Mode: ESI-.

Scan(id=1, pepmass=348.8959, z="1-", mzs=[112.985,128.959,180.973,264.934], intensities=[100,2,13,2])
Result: Reads as salt cluster ion (C5H3O8F3NaK2-). It comes off at 44 s. CE 30.

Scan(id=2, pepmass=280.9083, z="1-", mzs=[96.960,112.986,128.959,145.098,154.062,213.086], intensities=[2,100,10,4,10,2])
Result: Reads as salt cluster ion (C4H4O8NaK2-). It comes off at 45 s. CE 30.

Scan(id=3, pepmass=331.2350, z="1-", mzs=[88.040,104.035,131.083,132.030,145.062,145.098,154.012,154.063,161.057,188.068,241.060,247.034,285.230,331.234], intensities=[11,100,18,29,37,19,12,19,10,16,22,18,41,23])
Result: Ion formula probably C15H31N4O4-. It comes off at 45 s. CE 30.
Annotated peaks: 88.040 C3H6NO2- | 104.035 C3H6NO3- | 131.083 C5H11N2O2- | 132.030 C4H6NO4- | 145.062 C5H9N2O3- | 145.098 C6H13N2O2- | 154.063 C6H8N3O2- | 161.057 C5H9N2O4- | 188.068 C6H10N3O4- | 285.230 C14H29N4O2- (CH2O2 lost) | 331.234 C15H31N4O4- precursor

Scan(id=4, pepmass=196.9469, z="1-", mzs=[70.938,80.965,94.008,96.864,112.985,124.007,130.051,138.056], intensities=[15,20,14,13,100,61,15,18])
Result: Reads as salt cluster ion (C3H3O6NaK-). A better scan would help confirm this. It comes off at 46 s. CE 30.

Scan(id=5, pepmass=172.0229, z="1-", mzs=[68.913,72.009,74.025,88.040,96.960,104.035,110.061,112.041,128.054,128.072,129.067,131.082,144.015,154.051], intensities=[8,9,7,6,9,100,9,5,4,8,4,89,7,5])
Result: Formula: undetermined. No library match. It comes off at 46 s. CE 30.

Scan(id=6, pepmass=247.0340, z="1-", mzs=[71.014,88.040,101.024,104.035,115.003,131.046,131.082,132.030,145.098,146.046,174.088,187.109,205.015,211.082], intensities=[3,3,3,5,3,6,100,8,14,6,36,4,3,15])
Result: Formula: undetermined. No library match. It comes off at 46 s. CE 30.

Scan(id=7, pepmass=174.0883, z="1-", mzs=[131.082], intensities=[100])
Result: [M-H]- of C6H13N3O3, probably Citrulline, NC(=O)NCCCC(N)C(=O)O. Class: Carboxylic acids and derivatives. It comes off at 47 s. CE 30.
Annotated peaks: 131.082 C5H11N2O2- (HNCO lost)
Chance of each structure for C6H13N3O3 [M-H]-: Citrulline, NC(=O)NCCCC(N)C(=O)O: 0.75 | not listed: 0.25

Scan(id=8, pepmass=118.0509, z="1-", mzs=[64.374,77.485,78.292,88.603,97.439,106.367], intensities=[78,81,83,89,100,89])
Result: Ion formula C4H8NO3-; adduct and structure open. A better scan would help confirm this. Some main peaks are unassigned, so the spectrum may be mixed. It comes off at 47 s. CE 30.

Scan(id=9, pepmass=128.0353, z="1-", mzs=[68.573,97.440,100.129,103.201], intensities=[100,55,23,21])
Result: Ion formula C5H6NO3-; adduct and structure open. May be an in-source fragment. Some main peaks are unassigned, so the spectrum may be mixed. It comes off at 47 s. CE 30.

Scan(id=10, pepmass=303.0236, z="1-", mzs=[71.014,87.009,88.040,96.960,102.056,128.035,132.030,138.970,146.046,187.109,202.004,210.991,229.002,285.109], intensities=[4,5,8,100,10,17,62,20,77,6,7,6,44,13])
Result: Formula: undetermined. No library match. The spectrum may be mixed. It comes off at 47 s. CE 30.

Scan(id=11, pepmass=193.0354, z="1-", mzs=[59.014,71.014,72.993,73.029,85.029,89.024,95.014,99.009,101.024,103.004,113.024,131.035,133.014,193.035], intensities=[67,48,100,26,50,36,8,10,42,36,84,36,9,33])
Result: [M-H]- of C6H10O7; a weak lead is 2,3,4,5-tetrahydroxy-6-oxohexanoic acid, O=CC(O)C(O)C(O)C(O)C(=O)O or something close to it. Class: Organooxygen compounds. It comes off at 49 s. CE 30.
Annotated peaks: 59.014 C2H3O2- | 71.014 C3H3O2- | 72.993 C2HO3- | 73.029 C3H5O2- | 85.029 C4H5O2- | 89.024 C3H5O3- | 95.014 C5H3O2- (CH6O5 lost) | 99.009 C4H3O3- (C2H6O4 lost) | 101.024 C4H5O3- (C2H4O4 lost) | 103.004 C3H3O4- (C3H6O3 lost) | 113.024 C5H5O3- (CH4O4 lost) | 131.035 C5H7O4- (CH2O3 lost) | 133.014 C4H5O5- (C2H4O2 lost) | 193.035 C6H9O7- precursor
Chance of each structure for C6H10O7 [M-H]-: 2,3,4,5-tetrahydroxy-6-oxohexanoic acid, O=CC(O)C(O)C(O)C(O)C(=O)O: 0.63 | Glucuronic acid, O=C(O)C1OC(O)C(O)C(O)C1O: 0.15 | 2,3,4-trihydroxy-3-(hydroxymethyl)-5-oxopentanoic acid, O=CC(O)C(O)(CO)C(O)C(=O)O: 0.04 | not listed: 0.18

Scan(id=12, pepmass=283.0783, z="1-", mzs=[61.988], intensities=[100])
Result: Ion formula probably C8H15N2O9-. Class: Carboxylic acids and derivatives. It comes off at 50 s. CE 30.

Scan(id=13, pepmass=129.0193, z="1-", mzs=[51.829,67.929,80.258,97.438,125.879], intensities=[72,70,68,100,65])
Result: Ion formula C5H5O4-; adduct and structure open. This ion alone may not settle the call. Some main peaks are unassigned, so the spectrum may be mixed. It comes off at 52 s. CE 30.

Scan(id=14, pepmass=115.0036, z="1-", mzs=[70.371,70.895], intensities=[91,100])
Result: Ion formula C4H3O4-; adduct and structure open. This ion alone may not settle the call. Some main peaks are unassigned, so the spectrum may be mixed. It comes off at 53 s. CE 30.

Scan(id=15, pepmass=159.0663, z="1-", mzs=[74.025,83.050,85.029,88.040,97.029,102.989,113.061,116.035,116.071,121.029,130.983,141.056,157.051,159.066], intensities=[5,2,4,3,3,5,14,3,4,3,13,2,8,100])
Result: Ion formula C7H11O4-; adduct and structure open. It comes off at 53 s. CE 30.

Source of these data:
MS platform: Thermo Scientific Q Exactive Plus
